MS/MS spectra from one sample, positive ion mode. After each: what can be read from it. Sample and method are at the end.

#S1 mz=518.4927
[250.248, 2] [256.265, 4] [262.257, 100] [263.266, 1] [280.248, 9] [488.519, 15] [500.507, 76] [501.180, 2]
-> Tentative composition C34H64NO2+. Some main peaks are unassigned, so the spectrum may be mixed. Eluted at 3177 s.

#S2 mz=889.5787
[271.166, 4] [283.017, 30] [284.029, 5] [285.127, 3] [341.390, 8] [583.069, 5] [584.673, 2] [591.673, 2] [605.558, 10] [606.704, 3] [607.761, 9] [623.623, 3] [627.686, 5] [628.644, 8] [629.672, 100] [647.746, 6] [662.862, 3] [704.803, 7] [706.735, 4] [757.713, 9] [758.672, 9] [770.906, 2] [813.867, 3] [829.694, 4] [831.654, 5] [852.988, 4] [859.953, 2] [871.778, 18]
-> Tentative composition C47H86O13P+. Another ion of the same compound would help confirm this. Some main peaks are unassigned, so the spectrum may be mixed. Eluted at 3111 s.

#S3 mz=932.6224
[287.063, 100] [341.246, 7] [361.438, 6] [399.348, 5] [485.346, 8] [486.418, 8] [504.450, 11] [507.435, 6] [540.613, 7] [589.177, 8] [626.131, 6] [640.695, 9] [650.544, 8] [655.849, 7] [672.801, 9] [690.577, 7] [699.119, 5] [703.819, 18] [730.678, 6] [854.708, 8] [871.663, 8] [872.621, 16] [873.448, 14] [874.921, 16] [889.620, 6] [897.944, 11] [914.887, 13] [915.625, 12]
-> Tentatively the lipid PI 40:4 (C49H87O13P, [M+NH4]+). Eluted at 3119 s.

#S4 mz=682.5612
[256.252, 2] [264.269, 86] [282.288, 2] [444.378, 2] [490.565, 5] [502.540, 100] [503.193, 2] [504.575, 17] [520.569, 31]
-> Tentative composition C40H76NO7+. This scan alone may not settle the call. Eluted at 3130 s.

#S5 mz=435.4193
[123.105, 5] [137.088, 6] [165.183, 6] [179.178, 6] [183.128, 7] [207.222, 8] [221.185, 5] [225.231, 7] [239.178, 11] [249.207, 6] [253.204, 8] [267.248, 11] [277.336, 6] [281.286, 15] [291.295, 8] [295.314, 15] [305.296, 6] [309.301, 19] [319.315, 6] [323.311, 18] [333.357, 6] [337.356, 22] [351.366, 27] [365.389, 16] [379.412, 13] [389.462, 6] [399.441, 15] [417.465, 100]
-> Composition C29H55O2+; not identified further. This scan alone may not settle the call. Some main peaks are unassigned, so the spectrum may be mixed. Eluted at 3149 s.

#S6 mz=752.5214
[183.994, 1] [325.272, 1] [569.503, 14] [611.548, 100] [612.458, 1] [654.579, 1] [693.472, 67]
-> Tentative composition C42H75NO8P+. Eluted at 3147 s.

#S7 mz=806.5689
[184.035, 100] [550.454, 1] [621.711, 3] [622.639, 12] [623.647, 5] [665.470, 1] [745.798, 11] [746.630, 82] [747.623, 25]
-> Tentative composition C46H81NO8P+. This scan alone may not settle the call. Some main peaks are unassigned, so the spectrum may be mixed. Eluted at 3237 s.

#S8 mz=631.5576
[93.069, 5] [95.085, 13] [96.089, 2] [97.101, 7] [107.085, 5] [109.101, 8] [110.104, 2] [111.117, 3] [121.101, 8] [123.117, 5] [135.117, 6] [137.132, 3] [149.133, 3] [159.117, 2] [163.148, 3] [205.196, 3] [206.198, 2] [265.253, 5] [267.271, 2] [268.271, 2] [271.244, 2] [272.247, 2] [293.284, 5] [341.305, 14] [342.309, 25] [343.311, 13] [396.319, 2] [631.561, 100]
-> Low-mass fragments fit 163.148 C12H19+, 159.117 C12H15+, 149.133 C11H17+, 137.132 C10H17+, 135.117 C10H15+, 123.117 C9H15+, 121.101 C9H13+, 111.117 C8H15+, 109.101 C8H13+, 107.085 C8H11+, 97.101 C7H13+, 95.085 C7H11+, 93.069 C7H9+. Eluted at 3121 s.

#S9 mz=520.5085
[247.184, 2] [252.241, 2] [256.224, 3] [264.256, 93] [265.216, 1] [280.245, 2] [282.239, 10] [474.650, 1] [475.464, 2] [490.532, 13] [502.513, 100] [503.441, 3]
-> Composition C34H66NO2+; not identified further. This scan alone may not settle the call. Some main peaks are unassigned, so the spectrum may be mixed. Eluted at 3135 s.

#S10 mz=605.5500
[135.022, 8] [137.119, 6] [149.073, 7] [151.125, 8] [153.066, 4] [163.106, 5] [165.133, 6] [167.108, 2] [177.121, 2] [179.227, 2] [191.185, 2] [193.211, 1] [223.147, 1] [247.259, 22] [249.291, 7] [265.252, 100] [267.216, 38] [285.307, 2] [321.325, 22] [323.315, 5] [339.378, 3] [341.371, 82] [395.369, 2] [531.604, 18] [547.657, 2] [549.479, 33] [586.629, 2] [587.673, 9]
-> Tentative composition C39H73O4+. Eluted at 3182 s.

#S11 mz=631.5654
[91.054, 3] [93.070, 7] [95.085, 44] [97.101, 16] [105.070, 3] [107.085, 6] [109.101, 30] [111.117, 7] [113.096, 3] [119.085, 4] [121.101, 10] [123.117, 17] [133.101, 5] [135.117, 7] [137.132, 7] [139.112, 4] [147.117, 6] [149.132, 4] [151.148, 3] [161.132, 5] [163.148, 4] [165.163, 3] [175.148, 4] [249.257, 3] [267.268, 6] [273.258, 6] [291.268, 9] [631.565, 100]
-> C41H75O4+; most likely C41H76O5 as [M+H-H2O]+. No structure assigned. Class: Glycerolipids. (p = 0.88). Eluted at 3190 s.
Annotated peaks: 91.054 = C7H7+; 93.070 = C7H9+; 95.085 = C7H11+; 97.101 = C7H13+; 105.070 = C8H9+; 107.085 = C8H11+; 109.101 = C8H13+; 111.117 = C8H15+; 113.096 = C7H13O+; 119.085 = C9H11+; 121.101 = C9H13+; 123.117 = C9H15+; 133.101 = C10H13+; 135.117 = C10H15+; 137.132 = C10H17+; 139.112 = C9H15O+; 147.117 = C11H15+; 149.132 = C11H17+; 151.148 = C11H19+; 161.132 = C12H17+; 163.148 = C12H19+; 165.163 = C12H21+; 175.148 = C13H19+; 249.257 = C18H33+; 267.268 = C18H35O+; 273.258 = C20H33+; 291.268 = C20H35O+; 631.565 = C41H75O4+ (precursor)

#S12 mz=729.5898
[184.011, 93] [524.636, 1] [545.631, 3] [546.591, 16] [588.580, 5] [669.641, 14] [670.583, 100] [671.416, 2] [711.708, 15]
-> Tentative composition C41H82N2O6P+. Eluted at 3162 s.

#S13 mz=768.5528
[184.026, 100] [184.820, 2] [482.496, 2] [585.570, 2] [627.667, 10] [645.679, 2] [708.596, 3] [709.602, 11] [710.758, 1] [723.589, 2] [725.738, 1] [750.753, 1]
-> Tentative composition C43H79NO8P+. Some main peaks are unassigned, so the spectrum may be mixed. Eluted at 3108 s.

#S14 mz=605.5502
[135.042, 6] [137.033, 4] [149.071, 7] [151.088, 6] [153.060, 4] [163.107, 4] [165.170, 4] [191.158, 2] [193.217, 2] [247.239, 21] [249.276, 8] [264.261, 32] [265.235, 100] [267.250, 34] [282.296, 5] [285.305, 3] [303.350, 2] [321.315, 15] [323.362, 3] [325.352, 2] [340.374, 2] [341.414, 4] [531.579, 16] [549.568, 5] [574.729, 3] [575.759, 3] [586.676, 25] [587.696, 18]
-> Tentative composition C39H73O4+. Some main peaks are unassigned, so the spectrum may be mixed. Eluted at 3243 s.

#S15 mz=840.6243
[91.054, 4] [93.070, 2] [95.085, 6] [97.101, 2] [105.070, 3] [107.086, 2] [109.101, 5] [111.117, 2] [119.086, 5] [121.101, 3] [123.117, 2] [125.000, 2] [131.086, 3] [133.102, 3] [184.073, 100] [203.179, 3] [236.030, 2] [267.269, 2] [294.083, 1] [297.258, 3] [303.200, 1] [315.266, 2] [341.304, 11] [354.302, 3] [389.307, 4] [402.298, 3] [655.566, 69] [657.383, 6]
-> Low-mass fragments fit 109.101 C8H13+, 95.085 C7H11+. Eluted at 3244 s.

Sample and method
Species: Homo sapiens
Mass spectrometer: LTQ Orbitrap Velos
Preparation in this study: MPLEx chloroform/methanol extraction of cells; lipid (organic) phase dried and analysed by LC-MS/MS on an LTQ Orbitrap Velos, HSS T3 column, positive mode.
Run details: material: primary lung fibroblasts; method: lipidomics LC-MS/MS, positive mode, HSS T3, LTQ Orbitrap Velos; time: 36 h; treatment: icMERS-CoV infection
Project: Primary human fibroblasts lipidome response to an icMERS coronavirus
